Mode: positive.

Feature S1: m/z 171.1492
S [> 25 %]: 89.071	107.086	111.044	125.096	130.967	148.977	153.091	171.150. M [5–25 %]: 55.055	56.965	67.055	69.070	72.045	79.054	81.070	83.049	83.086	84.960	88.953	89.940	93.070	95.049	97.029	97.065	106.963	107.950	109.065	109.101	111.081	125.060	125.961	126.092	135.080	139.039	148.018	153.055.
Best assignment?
Tentative composition C9H19N2O+. Some main peaks are unassigned, so the spectrum may be mixed. Observed at 1.4 min.

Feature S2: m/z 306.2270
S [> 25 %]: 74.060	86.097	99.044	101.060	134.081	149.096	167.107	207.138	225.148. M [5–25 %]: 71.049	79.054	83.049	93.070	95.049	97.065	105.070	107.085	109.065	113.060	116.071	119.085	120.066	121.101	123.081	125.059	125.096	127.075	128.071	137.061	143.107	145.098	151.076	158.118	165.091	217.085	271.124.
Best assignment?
Tentative composition C15H32NO5+. The call may need more than this one scan. Observed at 1.4 min.
Assigned peaks: m/z 225.148 C13H21O3+; m/z 207.138 C13H19O2+; m/z 167.107 C10H15O2+; m/z 165.091 C10H13O2+; m/z 158.118 C8H16NO2+; m/z 151.076 C9H11O2+; m/z 143.107 C8H15O2+; m/z 137.061 C8H9O2+; m/z 127.075 C7H11O2+; m/z 125.096 C8H13O+; m/z 125.059 C7H9O2+; m/z 123.081 C8H11O+; m/z 119.085 C9H11+; m/z 113.060 C6H9O2+; m/z 109.065 C7H9O+; m/z 107.085 C8H11+; m/z 105.070 C8H9+; m/z 101.060 C5H9O2+; m/z 99.044 C5H7O2+; m/z 97.065 C6H9O+; m/z 95.049 C6H7O+; m/z 93.070 C7H9+; m/z 83.049 C5H7O+; m/z 79.054 C6H7+; m/z 71.049 C4H7O+

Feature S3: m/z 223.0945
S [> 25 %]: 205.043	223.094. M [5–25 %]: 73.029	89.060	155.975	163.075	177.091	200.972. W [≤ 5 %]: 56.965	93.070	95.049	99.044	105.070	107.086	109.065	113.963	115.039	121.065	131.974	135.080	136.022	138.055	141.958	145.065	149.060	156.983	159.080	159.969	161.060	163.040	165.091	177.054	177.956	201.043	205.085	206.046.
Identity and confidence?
Composition C10H16NaO4+; not identified further. Another ion of the same compound would help confirm this. Observed at 1.4 min.

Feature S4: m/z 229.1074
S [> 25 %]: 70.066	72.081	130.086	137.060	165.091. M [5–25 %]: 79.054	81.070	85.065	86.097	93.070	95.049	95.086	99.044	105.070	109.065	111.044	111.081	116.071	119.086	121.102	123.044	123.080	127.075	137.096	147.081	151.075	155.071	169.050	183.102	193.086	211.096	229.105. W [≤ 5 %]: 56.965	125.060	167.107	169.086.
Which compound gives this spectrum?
Precursor loses 2 H2O to 193.086, CH2O2 to 183.102, CH2O2 + H2O to 165.091. Fragments with one fitting formula: 155.071 C8H11O3+, 137.096 C9H13O+, 127.075 C7H11O2+, 123.080 C8H11O+, 123.044 C7H7O2+, 119.086 C9H11+, 111.081 C7H11O+, 111.044 C6H7O2+, 109.065 C7H9O+, 105.070 C8H9+, 99.044 C5H7O2+, 95.086 C7H11+, 95.049 C6H7O+, 93.070 C7H9+, 86.097 C5H12N+, 85.065 C5H9O+, 81.070 C6H9+, 79.054 C6H7+, 72.081 C4H10N+, 70.066 C4H8N+. Often a marker: 86.097 (leucine or isoleucine immonium), 70.066 (proline immonium); isomers are possible. Observed at 1.4 min.

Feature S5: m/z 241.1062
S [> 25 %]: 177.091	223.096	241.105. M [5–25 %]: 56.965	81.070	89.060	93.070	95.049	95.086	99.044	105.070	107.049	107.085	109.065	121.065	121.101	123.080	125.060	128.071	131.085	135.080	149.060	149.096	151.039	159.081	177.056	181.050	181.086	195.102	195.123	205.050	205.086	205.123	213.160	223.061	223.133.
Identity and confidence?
Precursor loses H2O to 223.096, C2H4O2 to 181.086, CH2O2 + H2O to 177.091, C5H8O4 to 109.065. Fragments with one fitting formula: 135.080 C9H11O+, 125.060 C7H9O2+, 121.065 C8H9O+, 109.065 C7H9O+, 107.085 C8H11+, 107.049 C7H7O+, 105.070 C8H9+, 95.086 C7H11+, 95.049 C6H7O+, 93.070 C7H9+, 89.060 C4H9O2+, 81.070 C6H9+. Often a marker: 89.060 (polyethylene glycol unit); isomers are possible. Observed at 1.4 min.

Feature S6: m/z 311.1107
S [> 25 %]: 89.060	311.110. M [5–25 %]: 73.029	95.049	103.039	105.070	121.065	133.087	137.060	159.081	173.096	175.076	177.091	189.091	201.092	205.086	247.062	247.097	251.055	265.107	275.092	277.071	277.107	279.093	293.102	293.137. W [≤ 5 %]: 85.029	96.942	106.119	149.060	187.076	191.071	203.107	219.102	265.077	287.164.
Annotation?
Fragments with one fitting formula: 121.065 C8H9O+, 105.070 C8H9+, 103.039 C4H7O3+, 95.049 C6H7O+, 89.060 C4H9O2+, 85.029 C4H5O2+, 73.029 C3H5O2+. Often a marker: 89.060 (polyethylene glycol unit); isomers are possible. Observed at 1.4 min.

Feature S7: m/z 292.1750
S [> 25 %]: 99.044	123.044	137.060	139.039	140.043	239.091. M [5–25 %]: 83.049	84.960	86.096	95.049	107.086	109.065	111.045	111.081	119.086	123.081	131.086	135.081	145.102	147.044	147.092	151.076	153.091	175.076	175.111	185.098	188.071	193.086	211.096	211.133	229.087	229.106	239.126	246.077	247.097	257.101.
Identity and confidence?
Fragments with one fitting formula: 135.081 C9H11O+, 123.081 C8H11O+, 119.086 C9H11+, 111.081 C7H11O+, 109.065 C7H9O+, 107.086 C8H11+, 99.044 C5H7O2+, 86.096 C5H12N+, 83.049 C5H7O+. Observed at 1.5 min.

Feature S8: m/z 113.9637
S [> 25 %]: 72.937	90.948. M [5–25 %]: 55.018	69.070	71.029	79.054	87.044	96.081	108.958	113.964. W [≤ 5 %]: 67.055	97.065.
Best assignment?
Reads as iron adduct ion (FeC2H4NO+). Observed at 1.5 min.

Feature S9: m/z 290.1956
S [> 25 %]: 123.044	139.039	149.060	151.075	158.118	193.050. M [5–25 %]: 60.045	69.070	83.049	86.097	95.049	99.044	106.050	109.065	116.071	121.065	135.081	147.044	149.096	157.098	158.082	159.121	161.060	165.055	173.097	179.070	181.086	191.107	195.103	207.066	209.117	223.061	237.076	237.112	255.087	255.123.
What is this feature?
Tentative composition C14H28NO5+. The call may need more than this one scan. Observed at 1.5 min.
Assigned peaks: m/z 209.117 C12H17O3+; m/z 195.103 C11H15O3+; m/z 191.107 C12H15O2+; m/z 173.097 C12H13O+; m/z 158.118 C8H16NO2+; m/z 158.082 C7H12NO3+; m/z 151.075 C9H11O2+; m/z 149.060 C9H9O2+; m/z 147.044 C9H7O2+; m/z 139.039 C7H7O3+; m/z 135.081 C9H11O+; m/z 123.044 C7H7O2+; m/z 121.065 C8H9O+; m/z 109.065 C7H9O+; m/z 99.044 C5H7O2+; m/z 95.049 C6H7O+; m/z 83.049 C5H7O+; m/z 69.070 C5H9+

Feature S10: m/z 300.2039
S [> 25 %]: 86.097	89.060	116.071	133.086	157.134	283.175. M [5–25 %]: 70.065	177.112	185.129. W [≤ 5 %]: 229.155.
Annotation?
Formula candidates: C13H26N5O3+ 0.49. Fragments with one fitting formula: 157.134 C8H17N2O+, 89.060 C4H9O2+, 86.097 C5H12N+, 70.065 C4H8N+. Often a marker: 89.060 (polyethylene glycol unit), 86.097 (leucine or isoleucine immonium), 70.065 (proline immonium); isomers are possible. Observed at 1.5 min.

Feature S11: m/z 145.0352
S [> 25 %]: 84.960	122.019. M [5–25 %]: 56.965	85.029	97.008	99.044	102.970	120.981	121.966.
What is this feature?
Fragments with one fitting formula: 99.044 C5H7O2+, 85.029 C4H5O2+. Observed at 1.5 min.

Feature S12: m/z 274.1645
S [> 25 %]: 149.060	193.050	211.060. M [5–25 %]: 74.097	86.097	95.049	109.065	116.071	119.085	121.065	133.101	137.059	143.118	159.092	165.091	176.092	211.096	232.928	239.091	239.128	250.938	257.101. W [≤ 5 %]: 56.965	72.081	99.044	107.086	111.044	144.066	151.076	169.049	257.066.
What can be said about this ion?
Tentative composition C13H24NO5+. Observed at 1.5 min.
Assigned peaks: m/z 239.128 C13H19O4+; m/z 211.096 C11H15O4+; m/z 176.092 C7H14NO4+; m/z 165.091 C10H13O2+; m/z 149.060 C9H9O2+; m/z 144.066 C6H10NO3+; m/z 137.059 C8H9O2+; m/z 121.065 C8H9O+; m/z 119.085 C9H11+; m/z 116.071 C5H10NO2+; m/z 111.044 C6H7O2+; m/z 109.065 C7H9O+; m/z 107.086 C8H11+; m/z 99.044 C5H7O2+; m/z 95.049 C6H7O+; m/z 86.097 C5H12N+; m/z 74.097 C4H12N+; m/z 72.081 C4H10N+

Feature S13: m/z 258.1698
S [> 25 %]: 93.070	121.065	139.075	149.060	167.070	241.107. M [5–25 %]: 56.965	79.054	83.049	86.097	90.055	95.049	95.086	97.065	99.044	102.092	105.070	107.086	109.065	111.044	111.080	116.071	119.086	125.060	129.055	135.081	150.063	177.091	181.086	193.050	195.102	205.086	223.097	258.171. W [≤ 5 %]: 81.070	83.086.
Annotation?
Tentative composition C13H24NO4+. Observed at 1.5 min.
Assigned peaks: m/z 258.171 precursor; m/z 195.102 C11H15O3+; m/z 181.086 C10H13O3+; m/z 177.091 C11H13O2+; m/z 139.075 C8H11O2+; m/z 135.081 C9H11O+; m/z 129.055 C6H9O3+; m/z 125.060 C7H9O2+; m/z 121.065 C8H9O+; m/z 119.086 C9H11+; m/z 111.080 C7H11O+; m/z 111.044 C6H7O2+; m/z 109.065 C7H9O+; m/z 107.086 C8H11+; m/z 105.070 C8H9+; m/z 99.044 C5H7O2+; m/z 97.065 C6H9O+; m/z 95.086 C7H11+; m/z 95.049 C6H7O+; m/z 93.070 C7H9+; m/z 83.086 C6H11+; m/z 83.049 C5H7O+; m/z 81.070 C6H9+; m/z 79.054 C6H7+

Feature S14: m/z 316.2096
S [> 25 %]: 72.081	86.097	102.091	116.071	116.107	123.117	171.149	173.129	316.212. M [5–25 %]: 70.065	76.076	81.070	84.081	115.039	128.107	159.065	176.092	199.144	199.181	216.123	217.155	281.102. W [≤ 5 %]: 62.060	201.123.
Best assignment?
Fragments with one fitting formula: 171.149 C9H19N2O+, 116.107 C6H14NO+, 116.071 C5H10NO2+, 115.039 C5H7O3+, 102.091 C5H12NO+, 86.097 C5H12N+, 84.081 C5H10N+, 81.070 C6H9+, 76.076 C3H10NO+, 72.081 C4H10N+, 70.065 C4H8N+. Often a marker: 86.097 (leucine or isoleucine immonium); isomers are possible. Observed at 1.5 min.

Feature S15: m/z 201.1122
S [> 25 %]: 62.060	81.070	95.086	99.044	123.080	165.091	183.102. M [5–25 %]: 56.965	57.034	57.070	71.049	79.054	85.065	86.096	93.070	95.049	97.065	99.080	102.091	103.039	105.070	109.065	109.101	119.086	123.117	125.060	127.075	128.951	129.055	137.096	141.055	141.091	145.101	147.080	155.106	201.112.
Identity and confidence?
Likely formula C10H16O4 ([M+H]+, ion C10H17O4+). Observed at 1.5 min.
Chance of each structure for C10H16O4 [M+H]+: 6,9-dioxo-decanoic acid, CC(=O)CCC(=O)CCCCC(=O)O (0.30); other (0.70)
Assigned peaks: m/z 201.112 precursor; m/z 183.102 C10H15O3+; m/z 165.091 C10H13O2+; m/z 155.106 C9H15O2+; m/z 147.080 C10H11O+; m/z 141.091 C8H13O2+; m/z 141.055 C7H9O3+; m/z 137.096 C9H13O+; m/z 129.055 C6H9O3+; m/z 127.075 C7H11O2+; m/z 125.060 C7H9O2+; m/z 123.080 C8H11O+; m/z 119.086 C9H11+; m/z 109.101 C8H13+; m/z 109.065 C7H9O+; m/z 105.070 C8H9+; m/z 103.039 C4H7O3+; m/z 99.080 C6H11O+; m/z 99.044 C5H7O2+; m/z 97.065 C6H9O+; m/z 95.086 C7H11+; m/z 95.049 C6H7O+; m/z 93.070 C7H9+; m/z 85.065 C5H9O+; m/z 81.070 C6H9+; m/z 79.054 C6H7+; m/z 71.049 C4H7O+; m/z 57.070 C4H9+; m/z 57.034 C3H5O+

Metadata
Source given for the study: environmental samples
Instrument: Q Exactive
Study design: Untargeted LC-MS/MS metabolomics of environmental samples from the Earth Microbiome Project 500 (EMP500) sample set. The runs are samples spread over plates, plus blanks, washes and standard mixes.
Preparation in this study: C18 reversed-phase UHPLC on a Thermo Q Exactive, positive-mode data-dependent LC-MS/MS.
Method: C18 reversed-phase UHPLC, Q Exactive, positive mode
Dataset: EMP 500 Metabolomics
Repository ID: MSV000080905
